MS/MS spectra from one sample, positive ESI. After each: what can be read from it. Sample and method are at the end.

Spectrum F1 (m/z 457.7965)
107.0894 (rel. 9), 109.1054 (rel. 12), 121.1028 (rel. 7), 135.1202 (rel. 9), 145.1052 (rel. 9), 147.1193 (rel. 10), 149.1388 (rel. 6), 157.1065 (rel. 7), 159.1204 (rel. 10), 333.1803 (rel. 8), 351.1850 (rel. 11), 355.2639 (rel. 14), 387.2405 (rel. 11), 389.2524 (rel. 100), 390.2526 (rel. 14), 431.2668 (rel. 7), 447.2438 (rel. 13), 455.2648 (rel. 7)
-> No confident match or formula. RT 5.1 min.

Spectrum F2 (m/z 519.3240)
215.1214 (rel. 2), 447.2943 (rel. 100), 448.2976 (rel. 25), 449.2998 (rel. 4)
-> Tentative formulas, best first: C32H43N2O4+, score 0.21. RT 5.2 min.

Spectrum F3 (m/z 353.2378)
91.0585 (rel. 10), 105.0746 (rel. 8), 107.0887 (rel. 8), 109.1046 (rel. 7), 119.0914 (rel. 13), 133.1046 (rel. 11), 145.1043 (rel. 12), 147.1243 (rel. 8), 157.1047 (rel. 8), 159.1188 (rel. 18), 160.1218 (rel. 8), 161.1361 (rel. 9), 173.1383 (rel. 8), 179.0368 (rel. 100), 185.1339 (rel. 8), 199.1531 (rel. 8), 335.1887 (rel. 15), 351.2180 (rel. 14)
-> No confident match or formula. RT 5.3 min.

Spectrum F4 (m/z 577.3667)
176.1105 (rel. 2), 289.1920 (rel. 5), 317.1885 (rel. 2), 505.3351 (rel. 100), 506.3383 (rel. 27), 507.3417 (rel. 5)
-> Tentative formulas, best first: C35H49N2O5+, score 0.09. RT 5.5 min.

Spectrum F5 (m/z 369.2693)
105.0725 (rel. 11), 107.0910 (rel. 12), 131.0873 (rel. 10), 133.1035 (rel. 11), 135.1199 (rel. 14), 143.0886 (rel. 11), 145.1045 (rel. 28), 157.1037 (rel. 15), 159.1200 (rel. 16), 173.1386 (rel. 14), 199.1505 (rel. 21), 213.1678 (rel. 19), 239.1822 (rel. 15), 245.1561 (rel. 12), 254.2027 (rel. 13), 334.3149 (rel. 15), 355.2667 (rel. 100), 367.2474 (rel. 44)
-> No confident match or formula. RT 5.6 min.

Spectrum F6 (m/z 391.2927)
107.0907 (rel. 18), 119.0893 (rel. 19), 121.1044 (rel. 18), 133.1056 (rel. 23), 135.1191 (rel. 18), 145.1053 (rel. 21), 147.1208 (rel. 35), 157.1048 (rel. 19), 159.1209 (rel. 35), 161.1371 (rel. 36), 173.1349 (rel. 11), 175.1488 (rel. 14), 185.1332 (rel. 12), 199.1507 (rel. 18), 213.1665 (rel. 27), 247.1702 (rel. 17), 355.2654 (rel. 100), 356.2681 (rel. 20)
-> Unassigned. RT 5.6 min.

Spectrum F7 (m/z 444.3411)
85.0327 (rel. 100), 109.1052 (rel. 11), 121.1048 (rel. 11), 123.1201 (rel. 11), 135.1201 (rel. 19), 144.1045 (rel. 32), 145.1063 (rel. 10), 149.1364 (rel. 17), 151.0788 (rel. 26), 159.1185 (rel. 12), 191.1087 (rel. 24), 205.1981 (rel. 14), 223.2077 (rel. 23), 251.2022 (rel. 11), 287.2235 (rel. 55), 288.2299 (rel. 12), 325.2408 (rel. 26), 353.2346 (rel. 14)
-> No confident match or formula. RT 6.1 min.

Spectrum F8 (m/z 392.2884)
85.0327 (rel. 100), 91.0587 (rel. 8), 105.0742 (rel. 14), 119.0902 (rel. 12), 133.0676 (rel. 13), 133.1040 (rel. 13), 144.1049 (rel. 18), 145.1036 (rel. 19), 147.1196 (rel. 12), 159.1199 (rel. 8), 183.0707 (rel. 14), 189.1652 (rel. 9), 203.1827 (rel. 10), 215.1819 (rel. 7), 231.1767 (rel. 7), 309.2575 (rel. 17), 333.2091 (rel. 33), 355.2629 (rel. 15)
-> Composition C24H39O4+; not identified further. The selected precursor is its M+1 isotope peak. RT 6.1 min.

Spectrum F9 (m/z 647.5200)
95.0894 (rel. 5), 109.1049 (rel. 4), 123.1197 (rel. 4), 135.1214 (rel. 4), 137.1358 (rel. 5), 147.1212 (rel. 3), 155.1102 (rel. 3), 161.1375 (rel. 4), 165.1306 (rel. 3), 243.2135 (rel. 6) (C18H27+), 261.2244 (rel. 17) (C18H29O+), 262.2276 (rel. 5), 279.2338 (rel. 100) (C18H31O2+), 280.2368 (rel. 21), 297.2445 (rel. 26) (C18H33O3+), 298.2473 (rel. 6), 315.2570 (rel. 3), 357.2815 (rel. 3)
-> Tentative composition C36H71O9+. Estimated probability 0.57. RT 6.3 min.

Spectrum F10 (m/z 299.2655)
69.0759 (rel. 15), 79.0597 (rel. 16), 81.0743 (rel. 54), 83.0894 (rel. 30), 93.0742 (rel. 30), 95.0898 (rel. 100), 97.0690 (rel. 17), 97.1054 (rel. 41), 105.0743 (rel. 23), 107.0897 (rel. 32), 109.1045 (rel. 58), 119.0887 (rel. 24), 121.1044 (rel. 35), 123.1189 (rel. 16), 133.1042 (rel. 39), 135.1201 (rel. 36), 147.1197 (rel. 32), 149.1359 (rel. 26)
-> Unknown. RT 6.9 min.

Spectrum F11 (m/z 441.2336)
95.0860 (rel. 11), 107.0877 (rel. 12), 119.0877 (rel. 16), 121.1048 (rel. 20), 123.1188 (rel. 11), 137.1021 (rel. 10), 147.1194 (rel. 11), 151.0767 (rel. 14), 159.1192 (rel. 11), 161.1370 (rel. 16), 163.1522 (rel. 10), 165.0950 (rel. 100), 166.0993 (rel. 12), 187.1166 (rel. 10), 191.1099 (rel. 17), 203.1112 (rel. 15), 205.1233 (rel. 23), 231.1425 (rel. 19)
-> Tentative formulas, best first: C23H37O6S+, score 0.28. RT 7.0 min.

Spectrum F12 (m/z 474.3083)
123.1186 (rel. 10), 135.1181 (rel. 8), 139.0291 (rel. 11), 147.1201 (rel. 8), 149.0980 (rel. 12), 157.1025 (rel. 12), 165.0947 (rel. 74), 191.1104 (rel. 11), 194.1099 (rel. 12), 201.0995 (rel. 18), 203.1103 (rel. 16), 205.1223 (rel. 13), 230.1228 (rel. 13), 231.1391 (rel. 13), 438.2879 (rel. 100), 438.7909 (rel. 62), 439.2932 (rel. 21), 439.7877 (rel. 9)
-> Precursor loses 2 H2O to 438.2879. RT 7.1 min.

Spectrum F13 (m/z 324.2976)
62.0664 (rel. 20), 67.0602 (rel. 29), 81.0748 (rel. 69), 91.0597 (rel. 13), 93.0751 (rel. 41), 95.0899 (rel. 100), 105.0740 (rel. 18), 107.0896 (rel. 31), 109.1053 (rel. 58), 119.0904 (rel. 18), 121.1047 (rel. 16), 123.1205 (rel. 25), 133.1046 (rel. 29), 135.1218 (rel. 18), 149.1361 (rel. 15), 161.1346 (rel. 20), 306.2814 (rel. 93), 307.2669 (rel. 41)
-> Unassigned. RT 7.3 min.

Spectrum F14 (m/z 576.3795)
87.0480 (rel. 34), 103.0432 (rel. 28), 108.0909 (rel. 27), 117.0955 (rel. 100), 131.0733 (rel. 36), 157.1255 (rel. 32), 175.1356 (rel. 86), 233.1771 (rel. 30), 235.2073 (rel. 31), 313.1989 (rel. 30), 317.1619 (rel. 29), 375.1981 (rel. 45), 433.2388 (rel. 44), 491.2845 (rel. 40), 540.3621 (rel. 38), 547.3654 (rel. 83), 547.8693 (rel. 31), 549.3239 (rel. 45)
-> Precursor loses 2 H2O to 540.3621. RT 7.6 min.

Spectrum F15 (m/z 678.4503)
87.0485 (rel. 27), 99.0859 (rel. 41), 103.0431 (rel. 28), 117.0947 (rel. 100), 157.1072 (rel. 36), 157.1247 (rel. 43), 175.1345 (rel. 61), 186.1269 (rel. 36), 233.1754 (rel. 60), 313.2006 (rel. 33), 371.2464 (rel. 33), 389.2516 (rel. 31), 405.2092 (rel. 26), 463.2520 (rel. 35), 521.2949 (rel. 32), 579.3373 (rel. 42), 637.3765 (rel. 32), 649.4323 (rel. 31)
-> Not annotated. RT 8.0 min.

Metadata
Organism: Mus musculus
Acquired on: impact
This injection: treatment: Trypanosoma cruzi infection (CL+Luc); health: Chagas disease (infected); latitude and longitude as deposited: 32.84 N, 117.26 W; method: LC-MS C18 positive ESI, maXis Impact; material: feces; time: day 10 post-infection; infection phase: post; extract: 50% methanol
